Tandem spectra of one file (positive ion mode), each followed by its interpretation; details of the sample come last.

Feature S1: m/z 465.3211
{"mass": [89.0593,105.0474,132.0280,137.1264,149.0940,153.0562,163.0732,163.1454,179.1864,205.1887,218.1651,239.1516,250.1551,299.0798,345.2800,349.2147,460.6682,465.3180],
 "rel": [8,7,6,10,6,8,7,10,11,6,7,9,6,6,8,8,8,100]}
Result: Ion formula probably C27H45O6+. A better scan would help confirm this. Retention 465 s.

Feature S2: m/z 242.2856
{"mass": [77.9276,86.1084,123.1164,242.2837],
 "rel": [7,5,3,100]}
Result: Ion formula probably C16H36N+. A better scan would help confirm this. Retention 465 s.

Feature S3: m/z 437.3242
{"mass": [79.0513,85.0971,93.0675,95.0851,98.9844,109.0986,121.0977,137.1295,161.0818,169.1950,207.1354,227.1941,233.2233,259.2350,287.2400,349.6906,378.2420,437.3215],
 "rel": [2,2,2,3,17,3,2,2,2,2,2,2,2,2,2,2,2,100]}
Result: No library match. No formula scored well. Small ions: 169.1950 C12H25+, 95.0851 C7H11+. Retention 466 s.

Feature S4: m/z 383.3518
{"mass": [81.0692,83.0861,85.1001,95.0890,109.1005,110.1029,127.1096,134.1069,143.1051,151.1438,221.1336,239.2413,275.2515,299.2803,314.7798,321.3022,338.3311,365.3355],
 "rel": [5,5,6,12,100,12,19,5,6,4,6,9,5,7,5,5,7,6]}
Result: Likely formula C24H46O3 ([M+H]+, ion C24H47O3+). Retention 468 s.
Assigned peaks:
109.1005 C8H13+
85.1001 C6H13+
83.0861 C6H11+
81.0692 C6H9+

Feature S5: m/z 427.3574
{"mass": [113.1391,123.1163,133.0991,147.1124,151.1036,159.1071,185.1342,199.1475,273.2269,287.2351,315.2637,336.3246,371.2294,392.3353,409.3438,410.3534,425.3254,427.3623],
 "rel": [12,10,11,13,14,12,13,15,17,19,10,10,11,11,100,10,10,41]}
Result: Likely formula C29H46O2 ([M+H]+, ion C29H47O2+). Retention 471 s.
Assigned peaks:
410.3534 C29H46O+•
409.3438 C29H45O+ loss of H2O
287.2351 C20H31O+ loss of C9H16O
199.1475 C15H19+
123.1163 C9H15+
Possible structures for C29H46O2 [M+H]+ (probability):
CC(C)=CCCC(C)C1CCC2C3=C(CCC21C)C1(C)CCC(O)C(C)(C=O)C1CC3: 0.29
C=C1C(O)CCC2(C)C3=C4C(CC12)C(=O)CCC(C(C)CCC(C)C(C)C)C4(C)CC3: 0.08
zymosterol intermediate 1c, CC(=O)C1C(O)CCC2(C)C3=C(CCC12)C1CCC(C(C)CCC=C(C)C)C1(C)CC3: 0.07
none of these: 0.56

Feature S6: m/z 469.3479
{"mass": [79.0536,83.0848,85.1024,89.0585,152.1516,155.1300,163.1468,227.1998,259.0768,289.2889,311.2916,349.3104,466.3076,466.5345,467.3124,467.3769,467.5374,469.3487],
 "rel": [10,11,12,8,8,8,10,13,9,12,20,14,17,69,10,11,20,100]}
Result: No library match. No formula scored well. Small ions: 89.0585 C4H9O2+, 83.0848 C6H11+, 79.0536 C6H7+. Retention 473 s.

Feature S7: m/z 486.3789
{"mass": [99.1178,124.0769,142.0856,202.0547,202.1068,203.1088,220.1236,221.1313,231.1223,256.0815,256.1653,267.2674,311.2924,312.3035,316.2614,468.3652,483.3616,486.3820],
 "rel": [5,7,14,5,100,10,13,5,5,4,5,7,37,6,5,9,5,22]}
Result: Ion formula probably C27H52NO6+. Retention 474 s.
Assigned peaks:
486.3820 C27H52NO6+ (precursor)
468.3652 C27H50NO5+ loss of H2O
311.2924 C20H39O2+ loss of C7H13NO4
267.2674 C18H35O+
231.1223 C11H19O5+
221.1313 C17H17+
220.1236 C17H16+•
202.1068 C9H16NO4+
142.0856 C7H12NO2+

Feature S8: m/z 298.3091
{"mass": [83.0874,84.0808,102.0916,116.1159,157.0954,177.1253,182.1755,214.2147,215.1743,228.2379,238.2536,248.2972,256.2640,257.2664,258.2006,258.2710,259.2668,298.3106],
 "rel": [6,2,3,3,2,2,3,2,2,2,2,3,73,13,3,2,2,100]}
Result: Likely formula C19H39NO ([M+H]+, ion C19H40NO+). A better scan would help confirm this. Retention 474 s.
Assigned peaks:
298.3106 C19H40NO+ (precursor)
256.2640 C16H34NO+ loss of C3H6

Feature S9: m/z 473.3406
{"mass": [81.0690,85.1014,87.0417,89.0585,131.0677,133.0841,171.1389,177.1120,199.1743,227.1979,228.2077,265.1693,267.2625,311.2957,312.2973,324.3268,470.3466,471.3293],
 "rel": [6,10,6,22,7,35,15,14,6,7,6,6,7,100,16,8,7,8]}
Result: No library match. No formula scored well. Small ions: 89.0585 C4H9O2+, 85.1014 C6H13+, 81.0690 C6H9+. Often a marker: 89.0585 (polyethylene glycol unit); isomers are possible. Retention 474 s.

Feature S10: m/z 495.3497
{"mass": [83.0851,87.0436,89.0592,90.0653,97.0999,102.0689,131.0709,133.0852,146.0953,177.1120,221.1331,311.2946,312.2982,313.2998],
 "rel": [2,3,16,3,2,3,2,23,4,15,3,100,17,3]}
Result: Ion formula probably C32H47O4+. A better scan would help confirm this. Retention 475 s.
Assigned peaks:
311.2946 C20H39O2+ loss of C12H8O2

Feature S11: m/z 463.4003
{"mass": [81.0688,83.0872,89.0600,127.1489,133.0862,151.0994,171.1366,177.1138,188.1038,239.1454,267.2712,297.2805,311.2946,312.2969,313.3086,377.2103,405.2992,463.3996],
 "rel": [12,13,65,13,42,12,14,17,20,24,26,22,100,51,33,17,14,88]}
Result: The ion is C26H55O6+. A better scan would help confirm this. Much of the strong signal is not assigned to this ion. Retention 476 s.

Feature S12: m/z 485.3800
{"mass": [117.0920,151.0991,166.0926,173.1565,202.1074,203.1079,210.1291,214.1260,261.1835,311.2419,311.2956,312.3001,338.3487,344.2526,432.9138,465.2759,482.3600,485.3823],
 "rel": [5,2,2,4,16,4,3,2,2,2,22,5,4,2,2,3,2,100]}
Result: Ion formula probably C28H53O6+. A better scan would help confirm this. Retention 477 s.

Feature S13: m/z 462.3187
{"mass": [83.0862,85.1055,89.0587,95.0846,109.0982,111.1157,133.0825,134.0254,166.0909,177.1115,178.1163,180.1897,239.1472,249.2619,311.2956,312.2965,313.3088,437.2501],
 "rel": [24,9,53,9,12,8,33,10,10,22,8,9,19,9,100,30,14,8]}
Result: Ion formula probably C27H44NO5+. A better scan would help confirm this. Retention 477 s.
Assigned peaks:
311.2956 C20H39O2+ loss of C7H5NO3
111.1157 C8H15+
95.0846 C7H11+
83.0862 C6H11+
Possible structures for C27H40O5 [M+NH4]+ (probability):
Kammogenin, CC1CCC2(OC1)OC1CC3C4CC=C5CC(O)C(O)CC5(C)C4CC(=O)C3(C)C1C2C: 0.14
CC1CCC2(OC1)OC1CC3C4CCC5CC(O)CCC5(C)C4C(=O)C(=O)C3(C)C1C2C: 0.10
CC1COC2(OC3CC4C5CCC6CC(O)CCC6(C)C5CC(=O)C4(C)C3C2C)C(=O)C1: 0.06
Nummularogenin, CC1CCC2(OC1)OC1CC3C4CCC5CC(O)C(=O)CC5(C)C4CC(=O)C3(C)C1C2C: 0.06
none of these: 0.64

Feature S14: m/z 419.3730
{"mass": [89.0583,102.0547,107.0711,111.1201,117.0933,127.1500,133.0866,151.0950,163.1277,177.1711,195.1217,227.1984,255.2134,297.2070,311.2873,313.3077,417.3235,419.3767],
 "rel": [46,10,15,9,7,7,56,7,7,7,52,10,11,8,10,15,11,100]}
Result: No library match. No formula scored well. Small ions: 102.0547 C4H8NO2+. Retention 478 s.

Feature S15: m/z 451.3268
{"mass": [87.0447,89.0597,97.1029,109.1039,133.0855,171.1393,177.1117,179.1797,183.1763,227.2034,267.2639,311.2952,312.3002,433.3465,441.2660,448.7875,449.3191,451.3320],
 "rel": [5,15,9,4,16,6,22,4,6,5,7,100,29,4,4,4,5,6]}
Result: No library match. Tentative formulas, best first: C23H47O8+ (52% of fragment height). The first would be C23H46O8 as [M+H]+. If C23H47O8+: main product ions: 311.2952 C20H39O2+, 89.0597 C4H9O2+, 87.0447 C4H7O2+. Retention 478 s.

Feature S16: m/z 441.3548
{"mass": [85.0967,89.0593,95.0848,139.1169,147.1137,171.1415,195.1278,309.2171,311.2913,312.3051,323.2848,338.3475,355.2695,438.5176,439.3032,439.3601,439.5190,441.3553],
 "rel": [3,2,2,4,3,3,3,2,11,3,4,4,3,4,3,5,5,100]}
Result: Ion formula probably C26H49O5+. A better scan would help confirm this. Retention 478 s.

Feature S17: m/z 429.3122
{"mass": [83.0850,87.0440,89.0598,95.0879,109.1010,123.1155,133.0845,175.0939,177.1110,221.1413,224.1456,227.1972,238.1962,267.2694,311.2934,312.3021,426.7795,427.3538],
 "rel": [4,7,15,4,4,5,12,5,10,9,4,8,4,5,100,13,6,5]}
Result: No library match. No formula scored well. Small ions: 89.0598 C4H9O2+, 87.0440 C4H7O2+. Retention 480 s.

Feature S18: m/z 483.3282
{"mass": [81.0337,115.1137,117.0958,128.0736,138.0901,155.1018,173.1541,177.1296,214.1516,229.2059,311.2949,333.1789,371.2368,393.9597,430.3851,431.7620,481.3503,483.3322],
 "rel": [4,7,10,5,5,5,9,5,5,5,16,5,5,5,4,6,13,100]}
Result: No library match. No formula scored well. Small ions: 173.1541 C10H21O2+, 81.0337 C5H5O+. Retention 480 s.

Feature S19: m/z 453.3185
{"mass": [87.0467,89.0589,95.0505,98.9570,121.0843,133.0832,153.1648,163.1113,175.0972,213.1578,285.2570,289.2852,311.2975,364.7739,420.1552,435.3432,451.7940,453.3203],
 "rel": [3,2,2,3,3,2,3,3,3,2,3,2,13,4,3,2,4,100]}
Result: Ion formula probably C26H45O6+. A better scan would help confirm this. Retention 481 s.

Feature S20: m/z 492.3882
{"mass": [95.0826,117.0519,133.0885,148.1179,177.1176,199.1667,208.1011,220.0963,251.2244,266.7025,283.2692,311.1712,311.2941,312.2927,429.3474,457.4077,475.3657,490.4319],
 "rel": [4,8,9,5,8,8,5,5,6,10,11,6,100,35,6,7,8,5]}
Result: Ion formula probably C26H54NO7+. Another ion of the same compound would help confirm this. Retention 483 s.
Assigned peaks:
311.2941 C20H39O2+ loss of C6H15NO5

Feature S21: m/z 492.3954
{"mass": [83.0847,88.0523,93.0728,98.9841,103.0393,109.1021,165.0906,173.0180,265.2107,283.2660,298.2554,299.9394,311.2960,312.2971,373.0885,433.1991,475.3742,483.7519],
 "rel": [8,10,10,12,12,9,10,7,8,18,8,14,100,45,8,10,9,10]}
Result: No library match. No formula scored well. Small ions: 103.0393 C4H7O3+, 83.0847 C6H11+. Retention 484 s.

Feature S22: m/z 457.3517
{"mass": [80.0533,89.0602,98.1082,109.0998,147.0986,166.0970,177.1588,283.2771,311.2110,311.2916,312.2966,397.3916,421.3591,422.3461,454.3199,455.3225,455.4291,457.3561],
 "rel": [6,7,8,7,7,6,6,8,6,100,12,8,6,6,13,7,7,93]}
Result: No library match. No formula scored well. Neutral losses: C6H10O4 to 311.2916. Small ions: 89.0602 C4H9O2+. Retention 484 s.

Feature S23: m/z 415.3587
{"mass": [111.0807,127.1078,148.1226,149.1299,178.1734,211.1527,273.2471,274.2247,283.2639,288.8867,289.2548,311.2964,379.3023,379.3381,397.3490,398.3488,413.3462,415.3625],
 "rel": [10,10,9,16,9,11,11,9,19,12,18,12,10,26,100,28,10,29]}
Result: The ion is C28H47O2+. A better scan would help confirm this. Retention 485 s.

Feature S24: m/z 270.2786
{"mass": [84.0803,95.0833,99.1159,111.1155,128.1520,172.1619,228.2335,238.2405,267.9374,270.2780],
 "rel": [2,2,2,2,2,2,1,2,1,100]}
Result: Ion formula probably C17H36NO+. Retention 486 s.

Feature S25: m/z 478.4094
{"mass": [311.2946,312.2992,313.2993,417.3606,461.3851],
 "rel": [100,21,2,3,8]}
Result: The ion is C26H56NO6+. Much of the strong signal is not assigned to this ion. Retention 492 s.

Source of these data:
Organism or sample type: Homo sapiens
Acquired on: maXis
Preparation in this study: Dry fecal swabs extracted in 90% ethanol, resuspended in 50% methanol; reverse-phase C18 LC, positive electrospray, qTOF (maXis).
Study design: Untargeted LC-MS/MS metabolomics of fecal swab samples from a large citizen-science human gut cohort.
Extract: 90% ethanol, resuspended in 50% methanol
Material: feces
Dataset: AmericanGut3K dataset
Keywords: Fecal
